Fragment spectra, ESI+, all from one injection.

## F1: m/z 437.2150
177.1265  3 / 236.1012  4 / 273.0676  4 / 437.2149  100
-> Ion formula C21H34NaO8+; adduct and structure open. Another ion of the same compound would help confirm this. Eluted at 221 s.

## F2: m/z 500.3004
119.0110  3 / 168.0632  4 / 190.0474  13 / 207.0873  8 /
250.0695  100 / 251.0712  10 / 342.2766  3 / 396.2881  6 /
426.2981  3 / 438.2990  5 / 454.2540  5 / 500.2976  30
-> Tentative formulas, best first: C22H47NO9P+ (81% of fragment height). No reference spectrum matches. Eluted at 347 s.

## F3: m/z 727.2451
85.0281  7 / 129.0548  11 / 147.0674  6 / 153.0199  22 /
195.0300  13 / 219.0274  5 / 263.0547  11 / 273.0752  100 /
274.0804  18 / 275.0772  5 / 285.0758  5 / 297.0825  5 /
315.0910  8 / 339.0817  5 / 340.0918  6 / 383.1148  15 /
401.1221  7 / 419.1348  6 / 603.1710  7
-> Likely formula C33H42O18 ([M+H]+, ion C33H43O18+). Eluted at 241 s.

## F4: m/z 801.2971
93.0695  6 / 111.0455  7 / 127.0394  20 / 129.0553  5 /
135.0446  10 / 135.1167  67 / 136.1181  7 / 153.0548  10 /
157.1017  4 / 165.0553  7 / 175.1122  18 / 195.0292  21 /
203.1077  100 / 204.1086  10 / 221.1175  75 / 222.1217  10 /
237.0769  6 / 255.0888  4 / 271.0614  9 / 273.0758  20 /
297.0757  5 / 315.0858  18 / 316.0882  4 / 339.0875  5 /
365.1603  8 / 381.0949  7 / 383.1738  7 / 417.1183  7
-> By mass alone: 153.0548 C8H9O3+, 135.1167 C10H15+, 127.0394 C6H7O3+, 93.0695 C7H9+. No formula scored well. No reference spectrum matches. Eluted at 341 s.

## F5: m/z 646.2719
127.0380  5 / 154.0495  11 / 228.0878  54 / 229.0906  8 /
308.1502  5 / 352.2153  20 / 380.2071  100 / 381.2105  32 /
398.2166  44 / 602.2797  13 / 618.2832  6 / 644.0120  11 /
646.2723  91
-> Tentative composition C29H44NO15+. Another ion of the same compound would help confirm this. Eluted at 203 s.

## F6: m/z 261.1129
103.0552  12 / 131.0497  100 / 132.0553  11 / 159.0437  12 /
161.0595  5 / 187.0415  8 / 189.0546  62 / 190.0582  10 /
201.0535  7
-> Main product ions: 189.0546 C11H9O3+, 161.0595 C10H9O2+, 159.0437 C10H7O2+, 131.0497 C9H7O+, 103.0552 C8H7+. Tentatively Isomeranzin, COc1ccc2ccc(=O)oc2c1CC(=O)C(C)C or a related isomer (C15H16O4, [M+H]+). Likely class: Coumarins and derivatives. Eluted at 353 s.
Ranked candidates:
  0.13 Meranzin, COc1ccc2ccc(=O)oc2c1CC(O)C(C)(C)O as [M+H-H2O]+
  0.09 Isomeranzin, COc1ccc2ccc(=O)oc2c1CC(=O)C(C)C as [M+H]+
  0.08 Meranzin, COc1ccc2ccc(=O)oc2c1CC1OC1(C)C as [M+H]+
  0.70 none of these

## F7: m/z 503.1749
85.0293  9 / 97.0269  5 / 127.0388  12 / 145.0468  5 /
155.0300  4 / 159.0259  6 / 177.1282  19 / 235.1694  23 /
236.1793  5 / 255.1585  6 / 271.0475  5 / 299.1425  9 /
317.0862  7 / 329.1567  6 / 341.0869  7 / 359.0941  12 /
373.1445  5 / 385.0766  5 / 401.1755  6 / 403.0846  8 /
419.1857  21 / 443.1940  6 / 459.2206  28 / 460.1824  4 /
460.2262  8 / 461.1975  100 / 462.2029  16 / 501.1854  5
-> Ion formula C20H32NaO13+; adduct and structure open. A better scan would help confirm this. Much of the strong signal is not assigned to this ion. Eluted at 253 s.

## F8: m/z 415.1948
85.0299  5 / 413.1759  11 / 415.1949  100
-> Tentative composition C19H28N4NaO5+. Another ion of the same compound would help confirm this. Eluted at 199 s.

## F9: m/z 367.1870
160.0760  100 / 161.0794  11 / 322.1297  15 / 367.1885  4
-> Precursor loses C2H7N to 322.1297. Tentatively CN(C)CCc1c[nH]c2ccc(OC3OC(CO)C(O)C(O)C3O)cc12 or a related isomer (C18H26N2O6, [M+H]+). Eluted at 22 s.
Ranked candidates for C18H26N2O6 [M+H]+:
  0.54 CN(C)CCc1c[nH]c2ccc(OC3OC(CO)C(O)C(O)C3O)cc12
  0.18 CN(C)CCc1c[nH]c2cc(OC3OC(CO)C(O)C(O)C3O)ccc12
  0.28 none of these

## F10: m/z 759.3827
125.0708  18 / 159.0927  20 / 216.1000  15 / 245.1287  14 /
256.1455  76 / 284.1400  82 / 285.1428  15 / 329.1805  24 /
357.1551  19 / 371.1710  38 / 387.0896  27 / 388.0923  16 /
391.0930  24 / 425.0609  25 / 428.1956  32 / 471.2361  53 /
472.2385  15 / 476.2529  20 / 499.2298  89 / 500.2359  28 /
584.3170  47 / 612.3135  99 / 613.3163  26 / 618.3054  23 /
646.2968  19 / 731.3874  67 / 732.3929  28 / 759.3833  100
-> Precursor loses CO to 731.3874. No formula scored well. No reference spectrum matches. Eluted at 311 s.

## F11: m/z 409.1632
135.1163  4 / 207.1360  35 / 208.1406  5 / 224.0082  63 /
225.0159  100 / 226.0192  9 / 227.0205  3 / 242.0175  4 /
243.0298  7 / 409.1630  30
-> Assigned ions: 243.0298 C13H7O5+, 225.0159 C11H6NaO4+, 207.1360 C11H20NaO2+. Likely formula C22H26O6 ([M+Na]+, ion C22H26NaO6+). Likely class: Coumarins and derivatives. Eluted at 359 s.
Ranked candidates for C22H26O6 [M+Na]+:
  0.12 COC(C)(C)C(O)CCC(C)=CCOc1c2occc2cc2ccc(=O)oc12 (in silico)
  0.05 COC(CCC(C)=CCOc1c2ccoc2cc2oc(=O)ccc12)C(C)(C)O
  0.83 none of these

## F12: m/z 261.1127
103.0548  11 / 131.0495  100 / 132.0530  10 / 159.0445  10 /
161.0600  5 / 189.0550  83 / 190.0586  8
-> Tentatively Isomeranzin, COc1ccc2ccc(=O)oc2c1CC(=O)C(C)C or a related isomer (C15H16O4, [M+H]+). Likely class: Coumarins and derivatives. Eluted at 315 s.
Ranked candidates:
  0.13 Meranzin, COc1ccc2ccc(=O)oc2c1CC(O)C(C)(C)O as [M+H-H2O]+
  0.09 Isomeranzin, COc1ccc2ccc(=O)oc2c1CC(=O)C(C)C as [M+H]+
  0.08 Meranzin, COc1ccc2ccc(=O)oc2c1CC1OC1(C)C as [M+H]+
  0.70 none of these

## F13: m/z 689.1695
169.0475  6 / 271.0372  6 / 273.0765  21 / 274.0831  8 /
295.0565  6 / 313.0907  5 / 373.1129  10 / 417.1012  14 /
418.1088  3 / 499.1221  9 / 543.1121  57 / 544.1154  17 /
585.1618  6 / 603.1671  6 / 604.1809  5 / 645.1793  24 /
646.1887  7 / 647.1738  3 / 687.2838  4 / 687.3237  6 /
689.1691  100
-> Precursor loses CO2 to 645.1793, C6H10O4 to 543.1121. Tentatively 6''-O-Malonylnaringin, CC1OC(OC2C(Oc3cc(O)c4c(c3)OC(c3ccc(O)cc3)CC4=O)OC(COC(=O)CC(=O)O)C(O)C2O)C(O)C(O)C1O or a related isomer (C30H34O17, [M+Na]+). Likely class: Flavonoids. Eluted at 250 s.
Ranked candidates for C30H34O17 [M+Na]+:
  0.64 6''-O-Malonylnaringin, CC1OC(OC2C(Oc3cc(O)c4c(c3)OC(c3ccc(O)cc3)CC4=O)OC(COC(=O)CC(=O)O)C(O)C2O)C(O)C(O)C1O
  0.36 none of these

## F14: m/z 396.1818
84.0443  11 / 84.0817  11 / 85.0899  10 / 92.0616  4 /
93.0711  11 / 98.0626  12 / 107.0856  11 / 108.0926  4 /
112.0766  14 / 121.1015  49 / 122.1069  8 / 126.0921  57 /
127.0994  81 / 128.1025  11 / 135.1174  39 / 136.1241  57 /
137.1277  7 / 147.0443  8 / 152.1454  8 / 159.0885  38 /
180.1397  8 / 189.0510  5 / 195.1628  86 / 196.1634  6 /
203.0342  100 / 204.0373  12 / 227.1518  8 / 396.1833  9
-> By mass alone: 135.1174 C10H15+, 126.0921 C7H12NO+, 121.1015 C9H13+, 112.0766 C6H10NO+, 107.0856 C8H11+, 84.0443 C4H6NO+. No formula scored well. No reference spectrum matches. Eluted at 307 s.

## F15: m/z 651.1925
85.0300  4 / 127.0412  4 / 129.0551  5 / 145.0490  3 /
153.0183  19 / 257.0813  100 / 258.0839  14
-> Tentative composition C30H35O16+. Likely class: Flavonoids. A better scan would help confirm this. Eluted at 285 s.

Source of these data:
Source given for the study: food metagenome
Mass spectrometer: maXis
Study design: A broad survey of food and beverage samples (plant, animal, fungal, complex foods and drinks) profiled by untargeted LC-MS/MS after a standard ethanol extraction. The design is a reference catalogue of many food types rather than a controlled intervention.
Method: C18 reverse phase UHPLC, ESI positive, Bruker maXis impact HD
Setting: solid material, frozen
Material: Pomelo_peel
Food category: food_source_plant
Extract: ethanol-water (19:1)
Project: GFOP - Food - Beverage - Data set 1
MassIVE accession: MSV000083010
